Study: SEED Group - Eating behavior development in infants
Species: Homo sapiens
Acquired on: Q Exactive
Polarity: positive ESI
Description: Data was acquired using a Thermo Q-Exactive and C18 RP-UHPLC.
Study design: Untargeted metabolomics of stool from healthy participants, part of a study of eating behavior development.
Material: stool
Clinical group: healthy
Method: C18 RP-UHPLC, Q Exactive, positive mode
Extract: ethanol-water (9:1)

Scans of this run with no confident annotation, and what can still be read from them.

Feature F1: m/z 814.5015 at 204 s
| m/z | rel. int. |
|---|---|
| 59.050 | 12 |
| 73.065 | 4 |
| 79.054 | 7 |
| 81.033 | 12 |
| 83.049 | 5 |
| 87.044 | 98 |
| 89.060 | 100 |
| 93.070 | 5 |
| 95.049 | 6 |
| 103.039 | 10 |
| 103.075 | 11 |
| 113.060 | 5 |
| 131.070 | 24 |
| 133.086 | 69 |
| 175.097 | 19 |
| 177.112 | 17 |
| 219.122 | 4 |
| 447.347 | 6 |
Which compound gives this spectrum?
Likely formula C35H72O19 ([M+NH4]+, ion C35H76NO19+). This scan alone may not settle the call.

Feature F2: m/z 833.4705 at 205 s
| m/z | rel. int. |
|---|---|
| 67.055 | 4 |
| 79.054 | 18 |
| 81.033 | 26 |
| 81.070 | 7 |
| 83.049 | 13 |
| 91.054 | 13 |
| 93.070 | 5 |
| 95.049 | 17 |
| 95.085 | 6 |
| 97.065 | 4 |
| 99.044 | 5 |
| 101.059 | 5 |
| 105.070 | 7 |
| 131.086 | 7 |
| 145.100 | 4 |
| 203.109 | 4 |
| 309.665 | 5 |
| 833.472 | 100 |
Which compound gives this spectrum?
Tentatively OCCOCCOCCOCCOCCOCCOCCOCCOCCOCCOCCOCCOCCOCCOCCOCCOCCOCCO (C36H74O19, [M+Na]+). Another ion of the same compound would help confirm this.

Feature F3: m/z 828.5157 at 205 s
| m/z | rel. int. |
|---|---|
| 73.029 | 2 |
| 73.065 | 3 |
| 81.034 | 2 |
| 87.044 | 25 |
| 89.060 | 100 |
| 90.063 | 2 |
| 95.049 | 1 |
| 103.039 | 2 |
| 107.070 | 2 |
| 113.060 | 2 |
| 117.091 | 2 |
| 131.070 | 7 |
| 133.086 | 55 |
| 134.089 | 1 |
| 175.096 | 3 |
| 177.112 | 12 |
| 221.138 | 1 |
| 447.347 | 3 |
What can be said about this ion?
Likely OCCOCCOCCOCCOCCOCCOCCOCCOCCOCCOCCOCCOCCOCCOCCOCCOCCOCCO (C36H74O19, [M+NH4]+).
Ranked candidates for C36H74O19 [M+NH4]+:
- OCCOCCOCCOCCOCCOCCOCCOCCOCCOCCOCCOCCOCCOCCOCCOCCOCCOCCO (70%)
- something else (30%)

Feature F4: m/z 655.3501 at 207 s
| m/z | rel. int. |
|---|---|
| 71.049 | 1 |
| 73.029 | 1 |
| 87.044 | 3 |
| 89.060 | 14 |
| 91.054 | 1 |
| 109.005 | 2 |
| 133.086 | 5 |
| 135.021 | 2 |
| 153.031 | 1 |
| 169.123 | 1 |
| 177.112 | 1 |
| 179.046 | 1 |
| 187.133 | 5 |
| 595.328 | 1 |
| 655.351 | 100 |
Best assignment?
Tentative composition C28H56NaO15+. Another ion of the same compound would help confirm this.

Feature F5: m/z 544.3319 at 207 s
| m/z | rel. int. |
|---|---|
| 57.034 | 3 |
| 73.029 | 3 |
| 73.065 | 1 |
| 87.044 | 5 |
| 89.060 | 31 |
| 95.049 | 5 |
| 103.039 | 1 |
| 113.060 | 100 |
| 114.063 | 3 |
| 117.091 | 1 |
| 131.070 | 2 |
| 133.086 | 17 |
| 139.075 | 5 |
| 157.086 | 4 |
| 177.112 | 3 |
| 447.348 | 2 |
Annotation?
Tentatively C=C(C)C(=O)OCCOCCOCCOCCOCCOCCOCCOCCOCCOCCO (C24H46O12, [M+NH4]+).
Ranked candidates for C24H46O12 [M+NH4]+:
- C=C(C)C(=O)OCCOCCOCCOCCOCCOCCOCCOCCOCCOCCO (52%)
- C#COCCOCCOCCOCCOCCOCCOCCOCCOCCOCCOCCO (7%)
- something else (41%)

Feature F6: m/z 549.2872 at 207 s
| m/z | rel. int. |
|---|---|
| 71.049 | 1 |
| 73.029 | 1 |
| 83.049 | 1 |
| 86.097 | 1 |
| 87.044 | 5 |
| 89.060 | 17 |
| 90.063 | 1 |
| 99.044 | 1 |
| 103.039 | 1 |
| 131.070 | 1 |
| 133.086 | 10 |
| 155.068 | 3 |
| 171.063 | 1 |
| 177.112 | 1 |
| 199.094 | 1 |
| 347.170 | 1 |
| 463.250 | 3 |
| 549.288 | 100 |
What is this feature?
Likely formula C24H46O12 ([M+Na]+, ion C24H46NaO12+). Another ion of the same compound would help confirm this.

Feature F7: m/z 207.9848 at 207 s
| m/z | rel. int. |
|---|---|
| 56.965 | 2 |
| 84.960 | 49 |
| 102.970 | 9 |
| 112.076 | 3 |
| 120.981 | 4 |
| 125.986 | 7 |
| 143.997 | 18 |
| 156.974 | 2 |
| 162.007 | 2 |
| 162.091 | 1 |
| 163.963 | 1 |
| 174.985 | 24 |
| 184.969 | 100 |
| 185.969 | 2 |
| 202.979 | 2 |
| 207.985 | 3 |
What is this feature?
Likely inorganic or metal-containing ion.

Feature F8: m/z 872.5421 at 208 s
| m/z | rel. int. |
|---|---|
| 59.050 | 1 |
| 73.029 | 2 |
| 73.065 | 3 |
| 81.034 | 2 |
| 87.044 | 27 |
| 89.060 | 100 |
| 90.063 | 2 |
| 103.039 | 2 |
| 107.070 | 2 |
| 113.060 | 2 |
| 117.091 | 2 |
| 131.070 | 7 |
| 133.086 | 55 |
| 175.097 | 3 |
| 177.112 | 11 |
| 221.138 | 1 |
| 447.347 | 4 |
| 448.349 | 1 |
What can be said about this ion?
Likely OCCOCCOCCOCCOCCOCCOCCOCCOCCOCCOCCOCCOCCOCCOCCOCCOCCOCCOCCO (C38H78O20, [M+NH4]+).
Ranked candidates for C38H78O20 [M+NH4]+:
- OCCOCCOCCOCCOCCOCCOCCOCCOCCOCCOCCOCCOCCOCCOCCOCCOCCOCCOCCO (73%)
- something else (27%)

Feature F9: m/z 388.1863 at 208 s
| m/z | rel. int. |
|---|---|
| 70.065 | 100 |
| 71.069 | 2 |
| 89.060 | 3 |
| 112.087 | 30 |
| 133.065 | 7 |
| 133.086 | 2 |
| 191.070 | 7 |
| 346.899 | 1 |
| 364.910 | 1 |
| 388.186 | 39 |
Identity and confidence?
Likely formula C20H25N3O5 ([M+H]+, ion C20H26N3O5+). This scan alone may not settle the call.

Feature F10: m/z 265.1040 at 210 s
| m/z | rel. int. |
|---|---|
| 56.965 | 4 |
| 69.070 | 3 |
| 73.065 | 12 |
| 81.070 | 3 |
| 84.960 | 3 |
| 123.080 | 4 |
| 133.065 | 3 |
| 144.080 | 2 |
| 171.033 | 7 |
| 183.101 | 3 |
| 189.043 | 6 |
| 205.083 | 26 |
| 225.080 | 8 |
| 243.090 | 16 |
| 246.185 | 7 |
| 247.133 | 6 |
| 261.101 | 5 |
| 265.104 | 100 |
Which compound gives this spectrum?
Precursor loses C2H4O2 to 205.083. Tentative composition C12H18NaO5+.

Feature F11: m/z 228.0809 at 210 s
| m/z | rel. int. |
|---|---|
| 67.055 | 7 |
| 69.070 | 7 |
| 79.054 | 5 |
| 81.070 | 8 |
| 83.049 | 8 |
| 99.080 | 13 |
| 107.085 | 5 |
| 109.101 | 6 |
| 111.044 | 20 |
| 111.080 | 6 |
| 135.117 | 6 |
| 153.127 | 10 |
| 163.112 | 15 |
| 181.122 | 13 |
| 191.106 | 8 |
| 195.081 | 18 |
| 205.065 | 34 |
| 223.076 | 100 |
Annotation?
Small ions: 163.112 C11H15O+, 111.044 C6H7O2+, 99.080 C6H11O+. Formula: undetermined. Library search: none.

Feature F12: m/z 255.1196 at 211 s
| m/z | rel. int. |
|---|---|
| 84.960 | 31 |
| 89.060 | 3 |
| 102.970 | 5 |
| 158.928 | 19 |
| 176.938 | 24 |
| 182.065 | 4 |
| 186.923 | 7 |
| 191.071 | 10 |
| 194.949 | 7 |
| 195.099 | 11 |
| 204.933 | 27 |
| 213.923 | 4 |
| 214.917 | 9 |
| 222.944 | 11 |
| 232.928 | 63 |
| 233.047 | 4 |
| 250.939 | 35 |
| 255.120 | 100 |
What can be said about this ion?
Likely inorganic or metal-containing ion.

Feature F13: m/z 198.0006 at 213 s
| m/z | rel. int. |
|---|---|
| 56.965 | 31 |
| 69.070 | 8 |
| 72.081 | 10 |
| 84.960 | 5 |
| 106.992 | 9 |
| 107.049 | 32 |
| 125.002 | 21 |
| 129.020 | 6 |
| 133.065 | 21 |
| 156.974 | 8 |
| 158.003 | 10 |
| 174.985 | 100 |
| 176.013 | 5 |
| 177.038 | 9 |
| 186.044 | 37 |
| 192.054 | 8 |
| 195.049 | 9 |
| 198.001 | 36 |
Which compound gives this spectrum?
Formula: undetermined. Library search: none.

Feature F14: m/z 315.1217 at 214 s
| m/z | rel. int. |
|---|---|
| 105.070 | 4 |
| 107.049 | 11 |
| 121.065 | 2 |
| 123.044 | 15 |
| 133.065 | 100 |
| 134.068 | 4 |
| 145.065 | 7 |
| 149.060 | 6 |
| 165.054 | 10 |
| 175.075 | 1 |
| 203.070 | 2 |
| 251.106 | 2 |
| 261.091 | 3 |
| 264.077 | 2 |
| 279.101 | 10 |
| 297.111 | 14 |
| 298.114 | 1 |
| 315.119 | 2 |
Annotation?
Precursor loses H2O to 297.111. [M+H]+ of C18H18O5; a weak lead is 6-Hydroxyenterolactone, O=C1OCC(Cc2cccc(O)c2)C1Cc1cc(O)ccc1O or something close to it.
Ranked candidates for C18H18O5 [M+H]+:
- 5-Hydroxyenterolactone, O=C1OCC(Cc2cccc(O)c2)C1Cc1cc(O)cc(O)c1 (26%)
- 4'-Hydroxyenterolactone, O=C1OCC(Cc2ccc(O)c(O)c2)C1Cc1cccc(O)c1 (10%)
- 4-Hydroxyenterolactone, O=C1OCC(Cc2cccc(O)c2)C1Cc1ccc(O)c(O)c1 (8%)
- 6'-Hydroxyenterolactone, O=C1OCC(Cc2cc(O)ccc2O)C1Cc1cccc(O)c1 (4%)
- 6-Hydroxyenterolactone, O=C1OCC(Cc2cccc(O)c2)C1Cc1cc(O)ccc1O (4%)
- something else (48%)

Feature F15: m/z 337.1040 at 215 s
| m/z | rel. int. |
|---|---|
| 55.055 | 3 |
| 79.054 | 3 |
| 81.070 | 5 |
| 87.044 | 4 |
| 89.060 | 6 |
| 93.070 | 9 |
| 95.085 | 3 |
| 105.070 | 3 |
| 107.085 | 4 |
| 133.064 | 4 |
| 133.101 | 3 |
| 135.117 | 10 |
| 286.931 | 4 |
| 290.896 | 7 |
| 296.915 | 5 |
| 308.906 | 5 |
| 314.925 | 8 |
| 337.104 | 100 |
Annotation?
Small ions: 135.117 C10H15+, 93.070 C7H9+, 89.060 C4H9O2+. Formula: undetermined. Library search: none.

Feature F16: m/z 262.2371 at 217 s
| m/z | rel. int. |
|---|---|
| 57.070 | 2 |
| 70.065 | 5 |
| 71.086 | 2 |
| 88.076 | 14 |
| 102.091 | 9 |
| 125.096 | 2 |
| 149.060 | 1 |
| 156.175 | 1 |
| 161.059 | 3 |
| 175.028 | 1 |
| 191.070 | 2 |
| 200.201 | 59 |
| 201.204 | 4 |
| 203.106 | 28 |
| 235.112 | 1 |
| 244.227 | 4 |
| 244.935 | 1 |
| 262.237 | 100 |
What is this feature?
Tentatively 2-[2-(2-hydroxyethoxy)ethyl-octylamino]ethanol, CCCCCCCCN(CCO)CCOCCO (C14H31NO3, [M+H]+). Class: Organonitrogen compounds.
Ranked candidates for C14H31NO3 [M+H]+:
- 2-[2-(2-hydroxyethoxy)ethyl-octylamino]ethanol, CCCCCCCCN(CCO)CCOCCO (68%)
- something else (32%)

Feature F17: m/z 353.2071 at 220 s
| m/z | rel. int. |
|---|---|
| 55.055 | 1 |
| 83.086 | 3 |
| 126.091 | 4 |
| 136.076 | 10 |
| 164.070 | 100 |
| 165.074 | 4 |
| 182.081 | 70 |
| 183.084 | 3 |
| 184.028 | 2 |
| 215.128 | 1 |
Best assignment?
Tentative composition C18H29N2O5+.

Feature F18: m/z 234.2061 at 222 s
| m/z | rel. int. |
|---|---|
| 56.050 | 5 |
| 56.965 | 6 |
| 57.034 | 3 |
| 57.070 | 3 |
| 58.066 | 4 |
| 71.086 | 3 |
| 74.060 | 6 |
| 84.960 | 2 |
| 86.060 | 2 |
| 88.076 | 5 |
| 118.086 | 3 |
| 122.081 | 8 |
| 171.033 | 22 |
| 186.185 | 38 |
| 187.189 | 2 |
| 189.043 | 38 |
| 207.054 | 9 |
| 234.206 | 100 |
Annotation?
Tentative composition C12H28NO3+.

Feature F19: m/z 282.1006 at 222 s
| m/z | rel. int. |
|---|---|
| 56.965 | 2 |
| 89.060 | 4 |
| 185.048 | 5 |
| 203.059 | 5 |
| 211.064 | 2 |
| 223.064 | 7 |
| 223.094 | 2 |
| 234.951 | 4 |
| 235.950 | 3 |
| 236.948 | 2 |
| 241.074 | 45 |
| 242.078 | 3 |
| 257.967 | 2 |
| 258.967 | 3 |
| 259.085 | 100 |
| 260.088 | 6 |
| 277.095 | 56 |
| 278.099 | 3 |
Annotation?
Likely metal adduct ion.

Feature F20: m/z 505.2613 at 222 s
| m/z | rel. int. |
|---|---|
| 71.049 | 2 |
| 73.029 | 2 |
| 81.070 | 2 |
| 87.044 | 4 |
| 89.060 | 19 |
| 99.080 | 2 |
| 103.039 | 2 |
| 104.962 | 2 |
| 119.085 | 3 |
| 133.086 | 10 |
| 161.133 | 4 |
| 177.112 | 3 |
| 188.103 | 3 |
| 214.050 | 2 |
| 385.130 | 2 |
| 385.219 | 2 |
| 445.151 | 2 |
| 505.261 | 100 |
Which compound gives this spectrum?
Likely formula C22H42O11 ([M+Na]+, ion C22H42NaO11+). Another ion of the same compound would help confirm this.

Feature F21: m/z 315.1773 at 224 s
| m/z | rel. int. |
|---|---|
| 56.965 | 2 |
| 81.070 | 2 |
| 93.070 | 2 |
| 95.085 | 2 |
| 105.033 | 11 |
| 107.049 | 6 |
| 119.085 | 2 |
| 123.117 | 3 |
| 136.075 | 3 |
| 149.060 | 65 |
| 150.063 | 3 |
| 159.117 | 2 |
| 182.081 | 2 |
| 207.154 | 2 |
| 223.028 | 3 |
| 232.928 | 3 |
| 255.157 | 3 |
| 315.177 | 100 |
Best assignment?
Small ions: 107.049 C7H7O+. Formula: undetermined. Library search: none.

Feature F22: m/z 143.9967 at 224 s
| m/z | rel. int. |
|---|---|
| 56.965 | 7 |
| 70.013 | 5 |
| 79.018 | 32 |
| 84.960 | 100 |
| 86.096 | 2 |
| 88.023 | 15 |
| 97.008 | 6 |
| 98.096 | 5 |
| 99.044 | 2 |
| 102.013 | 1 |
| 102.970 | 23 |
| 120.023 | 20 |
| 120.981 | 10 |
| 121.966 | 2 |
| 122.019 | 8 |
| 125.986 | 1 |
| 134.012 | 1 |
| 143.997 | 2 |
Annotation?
Likely inorganic or metal-containing ion. This scan alone may not settle the call.

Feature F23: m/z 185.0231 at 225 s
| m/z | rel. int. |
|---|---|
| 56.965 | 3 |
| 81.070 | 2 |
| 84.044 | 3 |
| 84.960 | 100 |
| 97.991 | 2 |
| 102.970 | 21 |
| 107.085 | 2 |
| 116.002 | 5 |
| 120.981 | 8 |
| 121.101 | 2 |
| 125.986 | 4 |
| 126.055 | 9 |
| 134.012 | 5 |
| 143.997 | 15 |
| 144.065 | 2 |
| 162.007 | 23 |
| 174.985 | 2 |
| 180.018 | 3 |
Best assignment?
Probably not a sample metabolite as such: calcium adduct ion, CaC5H9N2O3+.

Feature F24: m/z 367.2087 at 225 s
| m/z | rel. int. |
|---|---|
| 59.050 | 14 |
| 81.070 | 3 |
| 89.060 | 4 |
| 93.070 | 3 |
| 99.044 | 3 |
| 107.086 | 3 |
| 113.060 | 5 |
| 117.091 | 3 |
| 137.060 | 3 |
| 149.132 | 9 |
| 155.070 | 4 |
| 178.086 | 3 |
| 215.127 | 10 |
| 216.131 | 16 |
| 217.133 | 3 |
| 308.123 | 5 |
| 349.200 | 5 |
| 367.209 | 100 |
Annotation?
Likely formula C18H32O6 ([M+Na]+, ion C18H32NaO6+). This scan alone may not settle the call.

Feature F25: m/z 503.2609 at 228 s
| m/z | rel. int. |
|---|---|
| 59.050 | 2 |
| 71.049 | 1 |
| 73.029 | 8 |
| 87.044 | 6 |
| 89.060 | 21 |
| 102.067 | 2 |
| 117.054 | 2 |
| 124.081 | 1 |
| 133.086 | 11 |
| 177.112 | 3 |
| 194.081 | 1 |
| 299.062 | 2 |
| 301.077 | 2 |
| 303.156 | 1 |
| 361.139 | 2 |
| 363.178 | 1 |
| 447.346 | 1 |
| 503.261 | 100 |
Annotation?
Tentative composition C26H40NaO8+.
